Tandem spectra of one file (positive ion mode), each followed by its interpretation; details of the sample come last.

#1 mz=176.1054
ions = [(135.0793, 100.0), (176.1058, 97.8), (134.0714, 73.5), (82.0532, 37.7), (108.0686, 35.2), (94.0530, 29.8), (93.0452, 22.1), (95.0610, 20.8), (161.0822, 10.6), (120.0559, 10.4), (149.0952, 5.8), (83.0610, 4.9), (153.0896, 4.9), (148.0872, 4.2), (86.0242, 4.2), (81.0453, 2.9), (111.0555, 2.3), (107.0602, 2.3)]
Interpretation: Fragments with one fitting formula: 134.0714 C7H8N3+, 120.0559 C6H6N3+. Observed at 0.5 min.

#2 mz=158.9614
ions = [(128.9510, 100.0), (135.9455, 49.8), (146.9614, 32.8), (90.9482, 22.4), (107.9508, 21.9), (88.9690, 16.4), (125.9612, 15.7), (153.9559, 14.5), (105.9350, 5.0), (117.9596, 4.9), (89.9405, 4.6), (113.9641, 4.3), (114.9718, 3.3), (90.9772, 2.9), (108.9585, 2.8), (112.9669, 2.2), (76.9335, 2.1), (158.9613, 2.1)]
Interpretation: Likely inorganic or metal-containing ion. Observed at 0.5 min.

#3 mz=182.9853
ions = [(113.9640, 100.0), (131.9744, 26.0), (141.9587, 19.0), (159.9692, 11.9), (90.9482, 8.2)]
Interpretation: Likely inorganic or metal-containing ion. Observed at 0.5 min.

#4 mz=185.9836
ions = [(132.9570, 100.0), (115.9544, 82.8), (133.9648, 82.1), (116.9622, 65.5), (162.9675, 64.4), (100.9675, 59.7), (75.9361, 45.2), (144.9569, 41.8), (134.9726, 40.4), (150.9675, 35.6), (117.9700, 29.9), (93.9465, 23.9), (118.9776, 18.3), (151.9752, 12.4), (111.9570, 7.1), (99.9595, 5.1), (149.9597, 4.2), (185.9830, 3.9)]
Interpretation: Likely inorganic or metal-containing ion. Observed at 0.5 min.

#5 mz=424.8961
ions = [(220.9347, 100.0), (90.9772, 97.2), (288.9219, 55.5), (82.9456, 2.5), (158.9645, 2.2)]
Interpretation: Likely inorganic or metal-containing ion. This scan alone may not settle the call. Observed at 0.6 min.

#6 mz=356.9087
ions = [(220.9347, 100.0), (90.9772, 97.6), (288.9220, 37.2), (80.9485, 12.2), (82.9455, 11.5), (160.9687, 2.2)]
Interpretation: Likely inorganic or metal-containing ion. This scan alone may not settle the call. Observed at 0.6 min.

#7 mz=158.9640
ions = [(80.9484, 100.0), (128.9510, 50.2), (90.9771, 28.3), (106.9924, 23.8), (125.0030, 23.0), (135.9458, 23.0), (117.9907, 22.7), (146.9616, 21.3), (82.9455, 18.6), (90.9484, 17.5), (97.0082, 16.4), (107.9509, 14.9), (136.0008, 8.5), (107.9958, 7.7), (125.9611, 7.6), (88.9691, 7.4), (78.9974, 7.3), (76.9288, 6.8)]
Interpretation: Likely inorganic or metal-containing ion. This scan alone may not settle the call. Observed at 0.6 min.

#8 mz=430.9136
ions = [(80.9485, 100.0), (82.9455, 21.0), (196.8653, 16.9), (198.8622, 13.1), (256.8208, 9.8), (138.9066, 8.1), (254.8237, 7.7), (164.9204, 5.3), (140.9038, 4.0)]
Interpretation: Likely inorganic or metal-containing ion. Observed at 0.6 min.

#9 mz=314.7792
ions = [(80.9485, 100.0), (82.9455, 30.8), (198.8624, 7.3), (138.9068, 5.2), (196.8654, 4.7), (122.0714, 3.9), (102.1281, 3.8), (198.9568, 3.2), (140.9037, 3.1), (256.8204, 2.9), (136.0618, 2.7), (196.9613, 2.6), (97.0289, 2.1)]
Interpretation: Likely inorganic or metal-containing ion. Observed at 0.6 min.

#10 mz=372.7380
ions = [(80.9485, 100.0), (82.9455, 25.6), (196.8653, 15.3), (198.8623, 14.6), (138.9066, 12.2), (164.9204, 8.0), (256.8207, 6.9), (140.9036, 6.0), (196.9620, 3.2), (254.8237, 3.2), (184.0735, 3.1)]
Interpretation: Likely inorganic or metal-containing ion. Observed at 0.6 min.

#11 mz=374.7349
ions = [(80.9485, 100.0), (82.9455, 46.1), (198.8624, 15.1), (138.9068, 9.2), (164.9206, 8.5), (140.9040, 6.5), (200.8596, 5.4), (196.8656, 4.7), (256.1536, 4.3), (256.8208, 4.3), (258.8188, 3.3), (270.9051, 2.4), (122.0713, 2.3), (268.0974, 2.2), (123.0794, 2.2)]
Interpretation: Likely inorganic or metal-containing ion. Observed at 0.6 min.

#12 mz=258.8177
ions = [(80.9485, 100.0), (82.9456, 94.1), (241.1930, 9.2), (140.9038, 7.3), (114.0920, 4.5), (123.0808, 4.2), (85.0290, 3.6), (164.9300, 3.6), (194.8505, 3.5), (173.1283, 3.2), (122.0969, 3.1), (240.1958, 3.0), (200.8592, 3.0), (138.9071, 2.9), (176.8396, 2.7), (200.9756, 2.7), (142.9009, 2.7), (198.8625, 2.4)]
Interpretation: Likely inorganic or metal-containing ion. Observed at 0.6 min.

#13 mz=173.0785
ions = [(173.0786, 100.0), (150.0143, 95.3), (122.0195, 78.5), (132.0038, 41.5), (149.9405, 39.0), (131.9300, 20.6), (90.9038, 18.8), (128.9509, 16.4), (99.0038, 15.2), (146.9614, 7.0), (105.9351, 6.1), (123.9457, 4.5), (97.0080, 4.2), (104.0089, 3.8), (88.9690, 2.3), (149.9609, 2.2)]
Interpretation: Ion formula probably C6H14NaO4+. This spectrum alone may not be enough to confirm it. Some main peaks are unassigned, so the spectrum may be mixed. Observed at 0.7 min.

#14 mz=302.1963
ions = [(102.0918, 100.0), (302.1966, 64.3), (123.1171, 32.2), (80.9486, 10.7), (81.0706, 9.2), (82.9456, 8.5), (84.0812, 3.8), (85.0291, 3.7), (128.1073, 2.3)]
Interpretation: [M+H]+ of C15H27NO5; a weak lead is CC1(C)CC(OC(=O)CCC(=O)O)CC(C)(C)N1CCO or something close to it. Observed at 0.7 min.
Candidates for C15H27NO5 [M+H]+, with the chance of each: CC1(C)CC(OC(=O)CCC(=O)O)CC(C)(C)N1CCO 38%; CC1(C)CC(O)CC(C)(C)N1CCOC(=O)CCC(=O)O 5%; CCON1C(C)(C)CC(OC(=O)CCC(=O)O)CC1(C)C 4%; CC(O)N1C(C)(C)CC(OC(=O)CCC(=O)O)CC1(C)C 3%; not listed 50%
Peaks: 81.0706 C6H9+; 102.0918 C5H12NO+; 123.1171 C9H15+; 302.1966 C15H28NO5+ (precursor)

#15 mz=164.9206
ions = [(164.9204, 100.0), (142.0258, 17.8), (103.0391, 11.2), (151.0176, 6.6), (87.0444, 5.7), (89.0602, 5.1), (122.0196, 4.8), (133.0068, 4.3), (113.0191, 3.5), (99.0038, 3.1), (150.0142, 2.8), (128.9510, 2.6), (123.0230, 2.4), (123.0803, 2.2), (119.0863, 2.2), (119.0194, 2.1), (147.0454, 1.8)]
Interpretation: Unknown. Observed at 0.7 min.

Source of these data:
Acquired on: Q Exactive
Run details: run type: blank
Dataset: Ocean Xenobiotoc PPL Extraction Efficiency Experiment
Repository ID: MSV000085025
